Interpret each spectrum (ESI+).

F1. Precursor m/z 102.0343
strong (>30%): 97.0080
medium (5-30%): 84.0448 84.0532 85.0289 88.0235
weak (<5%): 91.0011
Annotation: No confident match or formula. RT = 1.4 min

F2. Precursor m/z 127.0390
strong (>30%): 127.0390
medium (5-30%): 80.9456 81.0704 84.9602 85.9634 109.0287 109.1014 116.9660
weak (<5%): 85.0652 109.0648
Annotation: The ion is C6H7O3+. A better scan would help confirm this. RT = 1.2 min

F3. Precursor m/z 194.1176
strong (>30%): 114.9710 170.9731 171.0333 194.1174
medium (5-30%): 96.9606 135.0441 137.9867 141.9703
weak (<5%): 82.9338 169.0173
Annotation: Best ion formula, uncertain: C11H16NO2+. Some main peaks are unassigned, so the spectrum may be mixed. RT = 1.3 min

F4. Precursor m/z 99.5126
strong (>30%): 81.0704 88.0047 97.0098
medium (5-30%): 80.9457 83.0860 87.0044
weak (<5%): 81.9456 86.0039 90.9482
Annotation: No confident match or formula. RT = 1.3 min

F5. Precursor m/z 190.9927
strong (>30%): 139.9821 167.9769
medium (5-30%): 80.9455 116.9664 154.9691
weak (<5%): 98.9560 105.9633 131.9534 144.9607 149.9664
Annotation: Reads as inorganic or metal-containing ion. RT = 1.4 min

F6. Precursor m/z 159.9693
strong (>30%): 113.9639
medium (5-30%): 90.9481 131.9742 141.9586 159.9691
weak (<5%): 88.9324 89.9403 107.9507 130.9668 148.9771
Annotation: Reads as inorganic or metal-containing ion. RT = 1.4 min

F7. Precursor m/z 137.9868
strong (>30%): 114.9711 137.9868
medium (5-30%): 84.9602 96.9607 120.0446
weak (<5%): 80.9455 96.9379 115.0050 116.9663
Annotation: Reads as inorganic or metal-containing ion. RT = 1.4 min

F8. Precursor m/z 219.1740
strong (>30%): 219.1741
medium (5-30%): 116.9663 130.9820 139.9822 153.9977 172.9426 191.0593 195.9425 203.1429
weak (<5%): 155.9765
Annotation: No confident match or formula. RT = 1.4 min

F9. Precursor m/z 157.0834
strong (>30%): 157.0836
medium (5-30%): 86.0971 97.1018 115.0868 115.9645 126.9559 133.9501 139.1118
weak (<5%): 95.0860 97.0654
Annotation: Fragments with one fitting formula: 115.0868 C5H11N2O+. RT = 1.2 min

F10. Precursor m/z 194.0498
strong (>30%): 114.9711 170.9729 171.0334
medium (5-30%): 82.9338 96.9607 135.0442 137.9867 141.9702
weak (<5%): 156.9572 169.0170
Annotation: Probably not a sample metabolite as such: iron adduct ion, FeC8H14N2+. RT = 1.3 min

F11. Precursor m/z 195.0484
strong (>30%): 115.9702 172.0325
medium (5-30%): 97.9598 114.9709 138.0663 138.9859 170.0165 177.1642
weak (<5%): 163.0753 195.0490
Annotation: Precursor loses C4H8 to 138.9859. RT = 1.3 min

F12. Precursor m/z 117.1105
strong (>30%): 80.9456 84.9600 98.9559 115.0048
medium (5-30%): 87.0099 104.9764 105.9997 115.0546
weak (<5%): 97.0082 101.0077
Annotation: Reads as inorganic or metal-containing ion. RT = 1.2 min

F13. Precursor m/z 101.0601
strong (>30%): 83.0497 [C5H7O+ (H2O lost)] 101.0601 [precursor]
medium (5-30%): 82.9423 89.0024 90.0014 98.0075
weak (<5%): 83.0862 84.0893 99.0061
Annotation: Ion C5H9O2+, likely [M+H]+ of C5H8O2; structure open. RT = 1.3 min.
Possible structures for C5H8O2 [M+H]+ (probability): 14% Glutaraldehyde, O=CCCCC=O; 3% 3,3-Dimethylacrylic acid, CC(C)=CC(=O)O; 83% other

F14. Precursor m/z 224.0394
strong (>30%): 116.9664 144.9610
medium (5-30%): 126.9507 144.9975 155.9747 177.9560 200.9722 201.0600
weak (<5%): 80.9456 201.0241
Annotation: Reads as inorganic or metal-containing ion. RT = 1.4 min

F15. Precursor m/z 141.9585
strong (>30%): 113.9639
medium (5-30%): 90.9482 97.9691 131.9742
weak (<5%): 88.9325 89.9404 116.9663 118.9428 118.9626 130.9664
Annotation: Reads as inorganic or metal-containing ion. RT = 1.2 min

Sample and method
Organism: Streptomyces albus
MS platform: Q Exactive
Preparation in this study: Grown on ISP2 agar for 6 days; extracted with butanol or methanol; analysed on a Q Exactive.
Sample metadata: strain: ATCC 21838; time: 6 days; medium: ISP2 agar
Data set: Streptomyces albus ATCC 21838
